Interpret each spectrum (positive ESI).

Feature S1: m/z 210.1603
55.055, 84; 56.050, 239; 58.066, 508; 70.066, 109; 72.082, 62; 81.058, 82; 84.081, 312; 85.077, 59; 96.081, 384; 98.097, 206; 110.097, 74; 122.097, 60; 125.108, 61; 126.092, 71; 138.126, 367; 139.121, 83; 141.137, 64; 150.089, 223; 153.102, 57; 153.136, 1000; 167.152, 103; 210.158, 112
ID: The ion is C11H20N3O+. Another ion of the same compound would help confirm this. The spectrum may be mixed. Retention 9.8 min. CE 40.
Peaks: 126.092 C7H12NO+ (C4H8N2 lost); 125.108 C7H13N2+ (C4H7NO lost); 110.097 C7H12N+; 98.097 C6H12N+; 96.081 C6H10N+; 85.077 C4H9N2+; 84.081 C5H10N+; 72.082 C4H10N+; 70.066 C4H8N+; 58.066 C3H8N+; 56.050 C3H6N+; 55.055 C4H7+

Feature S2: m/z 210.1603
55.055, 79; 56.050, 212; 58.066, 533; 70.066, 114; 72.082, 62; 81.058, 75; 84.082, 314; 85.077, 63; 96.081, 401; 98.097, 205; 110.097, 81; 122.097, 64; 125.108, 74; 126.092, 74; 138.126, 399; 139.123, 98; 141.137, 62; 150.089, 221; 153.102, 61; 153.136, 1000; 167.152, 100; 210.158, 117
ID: The ion is C11H20N3O+. Another ion of the same compound would help confirm this. The spectrum may be mixed. Retention 11.0 min. CE 40.
Peaks: 139.123 C8H15N2+ (C3H5NO lost); 126.092 C7H12NO+ (C4H8N2 lost); 125.108 C7H13N2+ (C4H7NO lost); 110.097 C7H12N+; 98.097 C6H12N+; 96.081 C6H10N+; 85.077 C4H9N2+; 84.082 C5H10N+; 72.082 C4H10N+; 70.066 C4H8N+; 58.066 C3H8N+; 56.050 C3H6N+; 55.055 C4H7+

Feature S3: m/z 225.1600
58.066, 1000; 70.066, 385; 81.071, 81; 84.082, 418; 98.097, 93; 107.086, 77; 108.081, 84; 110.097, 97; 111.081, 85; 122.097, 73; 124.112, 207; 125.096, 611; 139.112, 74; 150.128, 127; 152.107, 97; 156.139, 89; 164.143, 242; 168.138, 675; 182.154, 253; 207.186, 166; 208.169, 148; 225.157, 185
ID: Tentative composition C12H21N2O2+. Another ion of the same compound would help confirm this. The spectrum may be mixed. Retention 11.1 min. CE 40.
Peaks: 182.154 C11H20NO+ (HNCO lost); 168.138 C10H18NO+ (C2H3NO lost); 164.143 C11H18N+ (CH3NO2 lost); 156.139 C9H18NO+ (C3H3NO lost); 152.107 C9H14NO+ (C3H7NO lost); 150.128 C10H16N+ (C2H5NO2 lost); 139.112 C9H15O+ (C3H6N2O lost); 125.096 C8H13O+; 124.112 C8H14N+; 111.081 C7H11O+; 110.097 C7H12N+; 108.081 C7H10N+; 107.086 C8H11+; 98.097 C6H12N+; 84.082 C5H10N+; 81.071 C6H9+; 70.066 C4H8N+; 58.066 C3H8N+

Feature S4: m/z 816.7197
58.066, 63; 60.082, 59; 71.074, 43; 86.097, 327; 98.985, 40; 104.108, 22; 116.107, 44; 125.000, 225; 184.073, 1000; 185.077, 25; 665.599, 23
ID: Fragments with one fitting formula: 86.097 C5H12N+, 60.082 C3H10N+, 58.066 C3H8N+. No confident formula. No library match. The spectrum may be mixed. Retention 13.2 min. CE 40.

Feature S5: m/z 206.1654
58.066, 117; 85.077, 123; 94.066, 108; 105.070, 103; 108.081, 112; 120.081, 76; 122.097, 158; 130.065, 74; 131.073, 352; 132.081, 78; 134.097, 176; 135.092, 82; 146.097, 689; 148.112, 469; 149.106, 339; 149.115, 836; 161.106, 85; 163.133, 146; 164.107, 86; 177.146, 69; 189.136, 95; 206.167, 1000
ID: Fragments with one fitting formula: 148.112 C10H14N+, 146.097 C10H12N+, 132.081 C9H10N+, 108.081 C7H10N+, 105.070 C8H9+, 94.066 C6H8N+, 85.077 C4H9N2+. No confident formula. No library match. The spectrum may be mixed. Retention 13.4 min. CE 40.

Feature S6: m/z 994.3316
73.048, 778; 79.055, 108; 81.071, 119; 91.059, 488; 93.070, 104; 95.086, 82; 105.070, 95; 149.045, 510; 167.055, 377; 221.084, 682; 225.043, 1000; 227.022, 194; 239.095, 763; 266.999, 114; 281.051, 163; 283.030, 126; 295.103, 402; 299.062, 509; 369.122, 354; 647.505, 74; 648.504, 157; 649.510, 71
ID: Fragments with one fitting formula: 105.070 C8H9+, 95.086 C7H11+, 93.070 C7H9+, 81.071 C6H9+, 79.055 C6H7+. No confident formula. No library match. The spectrum may be mixed. Retention 15.0 min. CE 40.

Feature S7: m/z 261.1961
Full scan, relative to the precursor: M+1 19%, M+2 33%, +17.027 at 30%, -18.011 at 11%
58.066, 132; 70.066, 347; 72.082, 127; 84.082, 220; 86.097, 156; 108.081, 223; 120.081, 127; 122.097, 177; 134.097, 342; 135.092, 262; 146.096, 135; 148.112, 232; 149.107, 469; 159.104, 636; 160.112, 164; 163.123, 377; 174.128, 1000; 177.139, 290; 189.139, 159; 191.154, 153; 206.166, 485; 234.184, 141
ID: Tentative composition C16H25N2O+. Another ion of the same compound would help confirm this. Retention 16.3 min. CE 40.
Peaks: 191.154 C12H19N2+ (C4H6O lost); 189.139 C12H17N2+ (C4H8O lost); 174.128 C12H16N+ (C4H9NO lost); 163.123 C10H15N2+ (C6H10O lost); 160.112 C11H14N+; 159.104 C11H13N+•; 149.107 C9H13N2+; 148.112 C10H14N+; 146.096 C10H12N+; 108.081 C7H10N+; 86.097 C5H12N+; 84.082 C5H10N+; 72.082 C4H10N+; 70.066 C4H8N+; 58.066 C3H8N+

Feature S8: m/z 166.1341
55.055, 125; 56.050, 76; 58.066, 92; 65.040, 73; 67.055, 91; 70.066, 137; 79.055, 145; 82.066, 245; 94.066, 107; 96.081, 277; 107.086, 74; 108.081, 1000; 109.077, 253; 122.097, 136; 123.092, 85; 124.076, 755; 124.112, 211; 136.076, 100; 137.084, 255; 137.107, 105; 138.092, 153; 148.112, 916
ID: C9H16N3+; most likely C9H15N3 as [M+H]+. No structure assigned. The spectrum may be mixed. Retention 18.6 min. CE 40.
Peaks: 137.107 C8H13N2+ (CH3N lost); 124.112 C8H14N+ (CH2N2 lost); 123.092 C7H11N2+ (C2H5N lost); 109.077 C6H9N2+ (C3H7N lost); 108.081 C7H10N+ (C2H6N2 lost); 107.086 C8H11+ (CH5N3 lost); 96.081 C6H10N+ (C3H6N2 lost); 94.066 C6H8N+ (C3H8N2 lost); 82.066 C5H8N+ (C4H8N2 lost); 79.055 C6H7+ (C3H9N3 lost); 70.066 C4H8N+ (C5H8N2 lost); 67.055 C5H7+ (C4H9N3 lost); 65.040 C5H5+; 58.066 C3H8N+; 56.050 C3H6N+; 55.055 C4H7+

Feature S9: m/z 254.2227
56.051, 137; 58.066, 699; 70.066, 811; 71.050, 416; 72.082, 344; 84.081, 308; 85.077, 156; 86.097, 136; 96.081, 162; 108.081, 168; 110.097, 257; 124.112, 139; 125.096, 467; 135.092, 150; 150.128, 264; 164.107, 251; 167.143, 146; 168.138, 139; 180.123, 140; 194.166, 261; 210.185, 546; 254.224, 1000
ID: Fragments with one fitting formula: 124.112 C8H14N+, 110.097 C7H12N+, 108.081 C7H10N+, 96.081 C6H10N+, 86.097 C5H12N+, 85.077 C4H9N2+, 84.081 C5H10N+, 72.082 C4H10N+, 71.050 C4H7O+, 70.066 C4H8N+. No confident formula. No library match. The spectrum may be mixed. Retention 19.5 min. CE 40.

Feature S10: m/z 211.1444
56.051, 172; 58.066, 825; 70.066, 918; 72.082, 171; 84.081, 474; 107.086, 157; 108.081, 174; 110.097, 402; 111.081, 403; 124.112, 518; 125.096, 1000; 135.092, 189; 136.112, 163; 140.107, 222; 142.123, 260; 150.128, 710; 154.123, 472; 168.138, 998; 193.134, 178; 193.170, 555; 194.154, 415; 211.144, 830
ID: Tentative composition C11H19N2O2+. The spectrum may be mixed. Retention 19.9 min. CE 40.
Peaks: 211.144 C11H19N2O2+ (precursor); 193.134 C11H17N2O+ (H2O lost); 168.138 C10H18NO+ (HNCO lost); 154.123 C9H16NO+ (C2H3NO lost); 150.128 C10H16N+ (CH3NO2 lost); 142.123 C8H16NO+ (C3H3NO lost); 140.107 C8H14NO+ (C3H5NO lost); 136.112 C9H14N+ (C2H5NO2 lost); 125.096 C8H13O+ (C3H6N2O lost); 124.112 C8H14N+ (C3H5NO2 lost); 111.081 C7H11O+; 110.097 C7H12N+; 108.081 C7H10N+; 107.086 C8H11+; 84.081 C5H10N+; 72.082 C4H10N+; 70.066 C4H8N+; 58.066 C3H8N+; 56.051 C3H6N+

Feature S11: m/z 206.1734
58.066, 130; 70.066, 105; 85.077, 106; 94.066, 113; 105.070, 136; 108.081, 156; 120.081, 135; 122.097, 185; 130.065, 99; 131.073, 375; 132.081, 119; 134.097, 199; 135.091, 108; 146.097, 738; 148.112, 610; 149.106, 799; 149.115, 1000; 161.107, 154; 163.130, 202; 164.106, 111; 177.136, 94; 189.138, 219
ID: No confident formula. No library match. The spectrum may be mixed. Retention 20.0 min. CE 40.

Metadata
Species: Mus musculus
Acquired on: Thermo Q Exactive Plus Orbitrap
Material: heart
Method: positive ion mode, reversed phase C18
Treatment: sham surgery (control)
Genotype: Fgf21 floxed control (wild type)
Time: 8 weeks post-surgery
Run details: surgery: Sham
Title: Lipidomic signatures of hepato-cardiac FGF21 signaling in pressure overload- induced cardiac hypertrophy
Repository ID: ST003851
